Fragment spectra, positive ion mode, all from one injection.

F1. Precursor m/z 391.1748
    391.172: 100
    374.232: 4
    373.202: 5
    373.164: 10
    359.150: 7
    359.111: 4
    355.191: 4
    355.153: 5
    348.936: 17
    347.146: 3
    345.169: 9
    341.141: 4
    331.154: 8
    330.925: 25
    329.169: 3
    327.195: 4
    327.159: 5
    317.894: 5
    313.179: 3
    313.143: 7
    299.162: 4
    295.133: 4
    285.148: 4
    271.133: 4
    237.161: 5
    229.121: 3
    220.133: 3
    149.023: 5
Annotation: Mass differences fit H2O to 373.164, 2 H2O to 355.153, C6H10O5 to 229.121. Peaks explained: 373.164 C21H25O6+, 355.153 C21H23O5+, 313.179 C20H25O3+, 299.162 C19H23O3+, 285.148 C18H21O3+, 149.023 C8H5O3+. C21H27O7+; most likely C21H26O7 as [M+H]+. No structure assigned. Observed at 6.3 min.

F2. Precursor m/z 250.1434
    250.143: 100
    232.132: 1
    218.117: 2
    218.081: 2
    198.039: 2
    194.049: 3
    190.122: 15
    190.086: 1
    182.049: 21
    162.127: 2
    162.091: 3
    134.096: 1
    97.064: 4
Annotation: Mass differences fit C2H4O2 to 190.122. Main product ions: 232.132 C14H18NO2+, 218.117 C13H16NO2+, 190.122 C12H16NO+, 162.127 C11H16N+, 162.091 C10H12NO+, 97.064 C6H9O+. The ion is C14H20NO3+. Observed at 6.3 min.

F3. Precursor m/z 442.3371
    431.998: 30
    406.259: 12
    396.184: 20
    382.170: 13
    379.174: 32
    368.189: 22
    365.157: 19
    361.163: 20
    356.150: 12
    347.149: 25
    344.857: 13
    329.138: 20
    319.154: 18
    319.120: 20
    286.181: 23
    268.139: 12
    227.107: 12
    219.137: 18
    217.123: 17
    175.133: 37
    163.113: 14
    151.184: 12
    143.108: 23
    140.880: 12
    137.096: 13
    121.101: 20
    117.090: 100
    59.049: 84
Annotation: Assigned ions: 175.133 C9H19O3+, 117.090 C6H13O2+, 59.049 C3H7O+. [M+NH4]+ of C21H44O8; probably PPG (7), CC(O)COC(C)COC(C)COC(C)COC(C)COC(C)COC(C)CO or a near isomer. Observed at 6.5 min.

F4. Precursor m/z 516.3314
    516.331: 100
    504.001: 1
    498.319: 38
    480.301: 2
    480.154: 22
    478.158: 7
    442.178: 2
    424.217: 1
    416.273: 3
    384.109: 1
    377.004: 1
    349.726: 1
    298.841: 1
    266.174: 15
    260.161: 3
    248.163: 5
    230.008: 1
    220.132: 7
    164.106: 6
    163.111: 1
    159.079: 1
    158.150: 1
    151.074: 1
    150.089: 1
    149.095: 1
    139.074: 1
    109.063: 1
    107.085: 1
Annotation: Mass differences fit H2O to 498.319. Peaks explained: 498.319 C30H44NO5+, 266.174 C15H24NO3+, 220.132 C13H18NO2+. Best ion formula, uncertain: C30H46NO6+. Observed at 6.5 min.

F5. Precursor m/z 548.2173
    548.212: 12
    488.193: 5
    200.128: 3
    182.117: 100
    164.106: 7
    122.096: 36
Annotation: Ranked ion formulas (unconfirmed): C24H40NO9P2+ (93% of fragment height). Top candidate: [M+H]+ of C24H39NO9P2. Assuming C24H40NO9P2+: assigned ions: 182.117 C10H16NO2+, 122.096 C8H12N+. Observed at 6.7 min.

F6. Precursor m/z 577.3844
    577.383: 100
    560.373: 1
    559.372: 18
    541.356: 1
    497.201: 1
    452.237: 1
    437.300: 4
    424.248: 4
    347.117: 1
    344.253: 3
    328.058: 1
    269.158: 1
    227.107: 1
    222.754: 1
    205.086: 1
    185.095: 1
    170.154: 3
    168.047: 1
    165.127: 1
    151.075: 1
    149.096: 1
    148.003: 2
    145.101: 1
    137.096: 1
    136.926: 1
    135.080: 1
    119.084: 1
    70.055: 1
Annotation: Mass differences fit H2O to 559.372. Best ion formula, uncertain: C32H53N2O7+. This ion alone may not settle the call. Observed at 6.8 min.

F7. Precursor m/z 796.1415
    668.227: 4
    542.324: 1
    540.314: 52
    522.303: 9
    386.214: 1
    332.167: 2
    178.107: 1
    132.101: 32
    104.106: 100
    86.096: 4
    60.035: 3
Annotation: Fragments with one fitting formula: 132.101 C6H14NO2+, 104.106 C5H14NO+. Possible markers: 104.106 (choline). Observed at 6.9 min.

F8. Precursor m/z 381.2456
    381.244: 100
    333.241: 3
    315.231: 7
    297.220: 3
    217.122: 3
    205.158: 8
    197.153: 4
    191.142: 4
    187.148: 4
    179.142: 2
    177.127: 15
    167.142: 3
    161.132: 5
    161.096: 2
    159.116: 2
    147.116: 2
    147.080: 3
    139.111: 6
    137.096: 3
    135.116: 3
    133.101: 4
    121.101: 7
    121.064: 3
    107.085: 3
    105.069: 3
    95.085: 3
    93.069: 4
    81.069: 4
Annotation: Mass differences fit CH4S to 333.241. Fragments with one fitting formula: 161.132 C12H17+, 139.111 C9H15O+, 133.101 C10H13+, 121.101 C9H13+, 93.069 C7H9+. Ranked ion formulas (unconfirmed): C22H37O3S+ (100% of fragment height). Observed at 6.9 min.

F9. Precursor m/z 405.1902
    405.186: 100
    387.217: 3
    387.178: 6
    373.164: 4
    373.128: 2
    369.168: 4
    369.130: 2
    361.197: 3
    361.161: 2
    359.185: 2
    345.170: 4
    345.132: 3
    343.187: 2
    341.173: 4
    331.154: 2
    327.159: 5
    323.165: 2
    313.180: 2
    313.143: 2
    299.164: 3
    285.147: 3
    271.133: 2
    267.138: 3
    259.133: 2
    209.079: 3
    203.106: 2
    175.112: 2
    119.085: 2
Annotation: Mass differences fit H2O to 387.178, 2 H2O to 369.168, CH2O2 + H2O to 341.173. Peaks explained: 387.178 C22H27O6+, 369.168 C22H25O5+, 345.132 C19H21O6+, 341.173 C21H25O4+. C22H29O7+; most likely C22H28O7 as [M+H]+. No structure assigned. Observed at 7.2 min.

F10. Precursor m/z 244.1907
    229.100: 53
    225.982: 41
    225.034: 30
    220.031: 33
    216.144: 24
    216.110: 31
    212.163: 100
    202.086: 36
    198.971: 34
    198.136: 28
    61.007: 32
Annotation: Mass differences fit CH4O to 212.163. Best ion formula, uncertain: C13H26NO3+. Observed at 7.3 min.

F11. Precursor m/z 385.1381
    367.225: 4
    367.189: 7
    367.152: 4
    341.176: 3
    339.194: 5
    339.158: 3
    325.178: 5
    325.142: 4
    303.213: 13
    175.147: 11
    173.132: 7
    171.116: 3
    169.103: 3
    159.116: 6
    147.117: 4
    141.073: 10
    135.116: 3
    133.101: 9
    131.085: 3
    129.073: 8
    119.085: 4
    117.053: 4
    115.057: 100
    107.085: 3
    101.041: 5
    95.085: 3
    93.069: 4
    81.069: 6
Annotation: Fragments with one fitting formula: 173.132 C13H17+, 159.116 C12H15+, 133.101 C10H13+, 81.069 C6H9+. Ranked ion formulas (unconfirmed): C23H26ClOS+ (67% of fragment height). Observed at 7.3 min.

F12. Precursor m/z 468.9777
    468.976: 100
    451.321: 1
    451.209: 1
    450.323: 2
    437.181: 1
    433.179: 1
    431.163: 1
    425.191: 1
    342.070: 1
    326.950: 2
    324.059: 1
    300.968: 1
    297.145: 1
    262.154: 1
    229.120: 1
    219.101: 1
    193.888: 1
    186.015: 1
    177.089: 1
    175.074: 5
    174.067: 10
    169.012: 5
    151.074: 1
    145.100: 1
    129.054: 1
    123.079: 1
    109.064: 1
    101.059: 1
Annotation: Fragments with one fitting formula: 129.054 C6H9O3+, 109.064 C7H9O+, 101.059 C5H9O2+. Observed at 7.4 min.

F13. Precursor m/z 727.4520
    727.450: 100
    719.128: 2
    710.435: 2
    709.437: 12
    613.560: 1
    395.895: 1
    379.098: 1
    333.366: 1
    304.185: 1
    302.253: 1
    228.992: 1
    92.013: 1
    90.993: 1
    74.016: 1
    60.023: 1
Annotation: C41H63N2O9+; most likely C41H62N2O9 as [M+H]+. No structure assigned. A better scan would help confirm this. Observed at 7.5 min.

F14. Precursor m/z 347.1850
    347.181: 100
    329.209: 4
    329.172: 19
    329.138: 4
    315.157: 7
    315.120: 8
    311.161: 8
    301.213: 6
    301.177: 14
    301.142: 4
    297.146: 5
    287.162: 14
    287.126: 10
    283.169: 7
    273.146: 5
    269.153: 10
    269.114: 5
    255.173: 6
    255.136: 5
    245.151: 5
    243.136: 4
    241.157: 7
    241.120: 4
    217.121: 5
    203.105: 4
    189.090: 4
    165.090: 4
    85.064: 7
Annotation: Mass differences fit H2O to 329.172, 2 H2O to 311.161, CH2O2 to 301.177, C2H4O2 to 287.162. Fragments with one fitting formula: 85.064 C5H9O+. Observed at 7.6 min.

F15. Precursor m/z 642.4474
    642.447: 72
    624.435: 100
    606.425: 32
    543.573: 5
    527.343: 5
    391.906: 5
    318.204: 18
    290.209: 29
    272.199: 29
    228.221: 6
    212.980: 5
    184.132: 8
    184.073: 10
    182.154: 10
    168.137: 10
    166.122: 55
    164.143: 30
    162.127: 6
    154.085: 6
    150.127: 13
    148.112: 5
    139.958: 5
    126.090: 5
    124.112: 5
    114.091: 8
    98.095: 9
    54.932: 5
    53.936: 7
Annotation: Mass differences fit H2O to 624.435, 2 H2O to 606.425. Main product ions: 624.435 C37H58N3O5+, 606.425 C37H56N3O4+, 290.209 C18H28NO2+, 272.199 C18H26NO+, 166.122 C10H16NO+, 164.143 C11H18N+. Best ion formula, uncertain: C37H60N3O6+. Observed at 7.6 min.

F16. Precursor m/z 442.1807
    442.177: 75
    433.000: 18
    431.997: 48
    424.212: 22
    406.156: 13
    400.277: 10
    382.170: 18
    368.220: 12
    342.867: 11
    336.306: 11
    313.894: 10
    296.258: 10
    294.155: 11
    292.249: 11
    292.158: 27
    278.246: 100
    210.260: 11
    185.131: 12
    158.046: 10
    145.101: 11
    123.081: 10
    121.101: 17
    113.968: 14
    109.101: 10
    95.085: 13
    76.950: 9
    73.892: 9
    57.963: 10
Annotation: Fragments with one fitting formula: 121.101 C9H13+, 109.101 C8H13+, 95.085 C7H11+. Observed at 7.7 min.

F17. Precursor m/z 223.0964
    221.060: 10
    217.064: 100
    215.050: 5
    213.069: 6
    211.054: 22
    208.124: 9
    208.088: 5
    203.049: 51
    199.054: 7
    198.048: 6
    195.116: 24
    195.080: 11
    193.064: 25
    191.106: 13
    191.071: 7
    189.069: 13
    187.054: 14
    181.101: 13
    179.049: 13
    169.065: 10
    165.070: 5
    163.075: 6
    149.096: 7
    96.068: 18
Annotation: Mass differences fit 3 H2O to 169.065. The ion is C12H15O4+. A better scan would help confirm this. Observed at 7.8 min.

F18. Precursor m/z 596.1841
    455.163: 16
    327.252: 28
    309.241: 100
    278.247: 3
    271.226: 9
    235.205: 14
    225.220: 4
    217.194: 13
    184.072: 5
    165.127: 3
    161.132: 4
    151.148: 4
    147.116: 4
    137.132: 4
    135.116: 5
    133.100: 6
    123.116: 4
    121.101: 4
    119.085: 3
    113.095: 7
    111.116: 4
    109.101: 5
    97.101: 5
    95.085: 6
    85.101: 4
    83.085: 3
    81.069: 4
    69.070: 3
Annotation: Mass differences fit C2H8NO4P to 455.163. Fragments with one fitting formula: 135.116 C10H15+, 133.100 C10H13+, 113.095 C7H13O+, 109.101 C8H13+, 95.085 C7H11+. Observed at 7.9 min.

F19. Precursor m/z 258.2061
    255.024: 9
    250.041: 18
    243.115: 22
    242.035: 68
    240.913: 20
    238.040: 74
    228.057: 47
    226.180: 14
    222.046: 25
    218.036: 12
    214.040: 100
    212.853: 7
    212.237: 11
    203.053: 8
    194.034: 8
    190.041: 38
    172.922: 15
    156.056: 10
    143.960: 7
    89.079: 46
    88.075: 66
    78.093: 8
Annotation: Mass differences fit CH4O to 226.180. The ion is C14H28NO3+. A better scan would help confirm this. Observed at 8.0 min.

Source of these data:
Source given for the study: environmental samples
MS platform: LTQ Orbitrap Elite
Sample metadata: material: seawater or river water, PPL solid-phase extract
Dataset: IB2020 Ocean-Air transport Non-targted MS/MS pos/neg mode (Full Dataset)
